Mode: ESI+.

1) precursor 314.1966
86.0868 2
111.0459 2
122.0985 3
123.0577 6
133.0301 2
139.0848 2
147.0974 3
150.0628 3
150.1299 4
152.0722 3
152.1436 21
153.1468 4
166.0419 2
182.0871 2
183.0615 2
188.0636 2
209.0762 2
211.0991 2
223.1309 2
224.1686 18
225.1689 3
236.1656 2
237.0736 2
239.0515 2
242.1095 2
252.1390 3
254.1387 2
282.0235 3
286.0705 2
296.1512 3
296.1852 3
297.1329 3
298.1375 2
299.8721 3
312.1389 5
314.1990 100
Neutral losses: H2O to 296.1852, C6H10O5 to 152.1436. By mass alone: 152.1436 C10H18N+. No formula scored well. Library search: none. Elutes at 223 s.

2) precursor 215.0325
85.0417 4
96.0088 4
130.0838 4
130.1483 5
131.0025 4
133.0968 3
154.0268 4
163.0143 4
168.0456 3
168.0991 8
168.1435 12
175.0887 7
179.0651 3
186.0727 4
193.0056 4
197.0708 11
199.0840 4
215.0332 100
Best ion formula, uncertain: C10H8NaO4+. Another ion of the same compound would help confirm this. Elutes at 225 s.

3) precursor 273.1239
105.0686 6
118.0502 6 C4H8NO3+ (C11H9N lost)
119.0592 6
120.0784 5
121.0633 6
125.0476 4
137.0411 5
149.0942 5
152.1445 6
154.9427 5
155.0885 5
159.0915 5 C10H11N2+ (C5H6O3 lost)
167.0733 7
168.1265 5
174.0962 5
174.1113 6
182.1021 5
182.9728 5
183.0698 7
195.0909 7
197.0441 5
198.0605 4
202.0770 6
209.1072 61 C14H13N2+ (CH2O2 + H2O lost)
224.0978 8
228.1304 6
240.1297 5
242.8134 5
246.0548 5
248.8421 5
249.0842 5
253.0732 9
255.1133 84 C15H15N2O2+ (H2O lost)
256.1142 8
257.1046 5
273.1234 100 C15H17N2O3+ (precursor)
Likely formula C15H16N2O3 ([M+H]+, ion C15H17N2O3+). Confidence 0.83. Elutes at 228 s.
Structure candidates for C15H16N2O3 [M+H]+, most likely first: 2-morpholin-4-yl-5-pyrrol-1-ylbenzoic acid, O=C(O)c1cc(-n2cccc2)ccc1N1CCOCC1 (0.15); not listed (0.85)

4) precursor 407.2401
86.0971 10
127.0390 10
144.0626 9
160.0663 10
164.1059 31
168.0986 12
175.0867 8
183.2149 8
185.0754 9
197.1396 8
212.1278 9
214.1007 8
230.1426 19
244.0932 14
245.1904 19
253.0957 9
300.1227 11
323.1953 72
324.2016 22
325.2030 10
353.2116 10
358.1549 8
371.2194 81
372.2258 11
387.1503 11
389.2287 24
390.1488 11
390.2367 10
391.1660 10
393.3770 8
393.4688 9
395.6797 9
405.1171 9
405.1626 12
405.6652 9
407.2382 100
Best ion formula, uncertain: C18H35N2O8+. Elutes at 228 s.

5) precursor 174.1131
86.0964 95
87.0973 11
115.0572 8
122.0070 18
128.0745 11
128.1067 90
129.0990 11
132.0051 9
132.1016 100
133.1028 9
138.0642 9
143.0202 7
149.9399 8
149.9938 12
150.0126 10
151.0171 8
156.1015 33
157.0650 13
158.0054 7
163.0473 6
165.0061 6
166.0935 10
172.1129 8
Neutral losses: H2O to 156.1015, C2H2O to 132.1016, CH2O2 to 128.1067. Candidate ion formulas, none certain: C8H16NO3+ (score 0.90, explains 41%). Top candidate: [M+H]+ of C8H15NO3. If C8H16NO3+: fragments: 156.1015 C8H14NO2+, 132.1016 C6H14NO2+, 128.1067 C7H14NO+, 86.0964 C5H12N+. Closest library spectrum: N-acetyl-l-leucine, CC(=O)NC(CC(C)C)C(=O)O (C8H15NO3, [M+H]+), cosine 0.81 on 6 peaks; too weak to name it. Elutes at 229 s.

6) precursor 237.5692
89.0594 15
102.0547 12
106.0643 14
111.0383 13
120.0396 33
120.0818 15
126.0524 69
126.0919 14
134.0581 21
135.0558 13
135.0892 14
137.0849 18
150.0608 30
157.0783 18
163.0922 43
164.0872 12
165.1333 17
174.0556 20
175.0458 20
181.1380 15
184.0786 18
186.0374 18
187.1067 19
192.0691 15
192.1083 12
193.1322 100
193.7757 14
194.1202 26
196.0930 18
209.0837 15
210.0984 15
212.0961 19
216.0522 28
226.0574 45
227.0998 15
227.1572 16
No formula scored well. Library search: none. Elutes at 229 s.

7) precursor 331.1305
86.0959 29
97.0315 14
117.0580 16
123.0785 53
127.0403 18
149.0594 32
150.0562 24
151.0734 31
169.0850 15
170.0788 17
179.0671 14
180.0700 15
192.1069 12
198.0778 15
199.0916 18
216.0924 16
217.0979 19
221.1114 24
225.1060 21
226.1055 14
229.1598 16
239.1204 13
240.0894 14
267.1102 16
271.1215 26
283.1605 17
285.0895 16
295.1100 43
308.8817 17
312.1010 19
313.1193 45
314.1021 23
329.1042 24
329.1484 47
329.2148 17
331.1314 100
Neutral losses: H2O to 313.1193, 2 H2O to 295.1100, C2H6O to 285.0895. By mass alone: 86.0959 C5H12N+. Commonly read as 86.0959 (leucine or isoleucine immonium), though other structures fit. No formula scored well. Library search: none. Elutes at 230 s.

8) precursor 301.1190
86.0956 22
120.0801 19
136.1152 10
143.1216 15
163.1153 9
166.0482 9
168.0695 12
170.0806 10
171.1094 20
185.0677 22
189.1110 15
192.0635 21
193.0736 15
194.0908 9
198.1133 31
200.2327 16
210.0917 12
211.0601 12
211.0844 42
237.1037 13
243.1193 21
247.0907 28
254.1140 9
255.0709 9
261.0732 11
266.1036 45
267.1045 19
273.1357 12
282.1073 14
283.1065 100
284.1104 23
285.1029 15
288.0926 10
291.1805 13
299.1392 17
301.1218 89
Neutral losses: CH2O2 + H2O to 237.1037. By mass alone: 120.0801 C8H10N+. Commonly read as 120.0801 (phenylalanine immonium), though other structures fit. No formula scored well. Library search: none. Elutes at 238 s.

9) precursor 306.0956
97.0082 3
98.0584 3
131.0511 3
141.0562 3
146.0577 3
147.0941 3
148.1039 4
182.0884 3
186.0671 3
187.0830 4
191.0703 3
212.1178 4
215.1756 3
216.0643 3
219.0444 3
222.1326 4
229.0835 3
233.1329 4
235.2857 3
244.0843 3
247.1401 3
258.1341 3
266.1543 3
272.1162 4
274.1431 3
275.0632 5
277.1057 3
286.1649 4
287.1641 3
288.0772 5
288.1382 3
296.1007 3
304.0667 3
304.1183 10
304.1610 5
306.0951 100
Best ion formula, uncertain: C13H17NNaO6+. Another ion of the same compound would help confirm this. Elutes at 239 s.

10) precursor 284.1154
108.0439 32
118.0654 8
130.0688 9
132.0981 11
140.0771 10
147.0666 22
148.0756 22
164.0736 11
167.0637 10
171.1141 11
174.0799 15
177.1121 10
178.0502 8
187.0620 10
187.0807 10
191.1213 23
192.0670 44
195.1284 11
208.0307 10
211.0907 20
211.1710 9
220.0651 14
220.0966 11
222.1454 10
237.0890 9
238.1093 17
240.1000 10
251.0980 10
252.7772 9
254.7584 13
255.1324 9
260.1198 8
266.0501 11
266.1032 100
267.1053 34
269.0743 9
Neutral losses: CH2O2 to 238.1093. By mass alone: 118.0654 C8H8N+. No formula scored well. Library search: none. Elutes at 239 s.

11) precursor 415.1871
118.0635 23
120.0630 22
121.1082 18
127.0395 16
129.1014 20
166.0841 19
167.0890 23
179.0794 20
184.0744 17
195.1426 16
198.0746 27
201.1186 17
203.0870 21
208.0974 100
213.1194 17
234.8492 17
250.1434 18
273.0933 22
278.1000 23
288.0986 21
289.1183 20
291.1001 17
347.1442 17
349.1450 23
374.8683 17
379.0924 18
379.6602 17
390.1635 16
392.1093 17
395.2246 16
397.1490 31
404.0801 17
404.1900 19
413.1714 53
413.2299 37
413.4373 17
Best ion formula, uncertain: C22H27N2O6+. Another ion of the same compound would help confirm this. Elutes at 241 s.

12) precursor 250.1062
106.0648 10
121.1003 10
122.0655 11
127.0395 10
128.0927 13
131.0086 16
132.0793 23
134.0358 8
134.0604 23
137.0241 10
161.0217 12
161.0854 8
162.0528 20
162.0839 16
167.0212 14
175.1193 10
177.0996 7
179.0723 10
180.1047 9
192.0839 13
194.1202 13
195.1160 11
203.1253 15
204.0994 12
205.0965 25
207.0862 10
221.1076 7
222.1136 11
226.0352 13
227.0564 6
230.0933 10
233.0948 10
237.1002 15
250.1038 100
By mass alone: 127.0395 C6H7O3+, 106.0648 C7H8N+. No formula scored well. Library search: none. Elutes at 245 s.

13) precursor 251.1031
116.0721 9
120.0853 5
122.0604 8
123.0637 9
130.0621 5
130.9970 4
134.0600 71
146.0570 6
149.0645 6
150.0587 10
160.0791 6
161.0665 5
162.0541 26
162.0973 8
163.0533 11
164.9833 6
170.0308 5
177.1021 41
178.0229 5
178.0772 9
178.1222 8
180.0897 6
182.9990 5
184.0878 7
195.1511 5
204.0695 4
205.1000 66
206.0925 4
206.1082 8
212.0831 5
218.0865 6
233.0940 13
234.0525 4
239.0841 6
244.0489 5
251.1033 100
Likely formula C12H14N2O4 ([M+H]+, ion C12H15N2O4+). Elutes at 246 s.

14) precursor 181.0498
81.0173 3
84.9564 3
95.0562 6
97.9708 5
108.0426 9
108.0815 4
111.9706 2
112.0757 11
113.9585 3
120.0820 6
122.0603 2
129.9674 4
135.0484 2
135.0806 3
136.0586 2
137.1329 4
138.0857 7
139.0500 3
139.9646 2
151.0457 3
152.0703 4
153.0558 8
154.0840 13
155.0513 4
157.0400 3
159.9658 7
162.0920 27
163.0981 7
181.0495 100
Neutral losses: CO to 153.0558. By mass alone: 153.0558 C8H9O3+, 139.0500 C6H7N2O2+. No formula scored well. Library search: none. Elutes at 249 s.

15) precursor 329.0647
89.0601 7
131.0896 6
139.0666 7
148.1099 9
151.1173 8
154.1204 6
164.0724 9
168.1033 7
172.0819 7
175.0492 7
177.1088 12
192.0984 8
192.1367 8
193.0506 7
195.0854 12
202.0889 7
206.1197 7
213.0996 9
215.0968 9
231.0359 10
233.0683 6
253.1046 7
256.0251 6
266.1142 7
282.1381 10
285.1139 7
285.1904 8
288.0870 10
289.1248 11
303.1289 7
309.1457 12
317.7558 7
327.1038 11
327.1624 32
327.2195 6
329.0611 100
By mass alone: 168.1033 C9H14NO2+, 89.0601 C4H9O2+. Commonly read as 89.0601 (polyethylene glycol unit), though other structures fit. No formula scored well. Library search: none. Elutes at 249 s.

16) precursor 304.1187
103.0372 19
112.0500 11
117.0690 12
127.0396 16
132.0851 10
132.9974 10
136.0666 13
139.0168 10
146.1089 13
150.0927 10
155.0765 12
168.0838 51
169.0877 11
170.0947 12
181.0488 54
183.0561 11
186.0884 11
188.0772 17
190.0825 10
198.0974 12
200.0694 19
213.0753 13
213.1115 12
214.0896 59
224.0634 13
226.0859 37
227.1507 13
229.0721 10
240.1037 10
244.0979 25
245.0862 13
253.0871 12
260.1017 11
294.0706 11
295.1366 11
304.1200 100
Neutral losses: C2H4O2 to 244.0979, CH2O2 + H2O to 240.1037. By mass alone: 127.0396 C6H7O3+, 112.0500 C4H6N3O+. No formula scored well. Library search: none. Elutes at 257 s.

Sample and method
Sample origin: Mus musculus
Mass spectrometer: maXis
Preparation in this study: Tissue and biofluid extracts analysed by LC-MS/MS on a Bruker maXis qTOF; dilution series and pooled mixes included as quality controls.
This injection: treatment: poly I:C, no Streptococcus; material: liver
Project: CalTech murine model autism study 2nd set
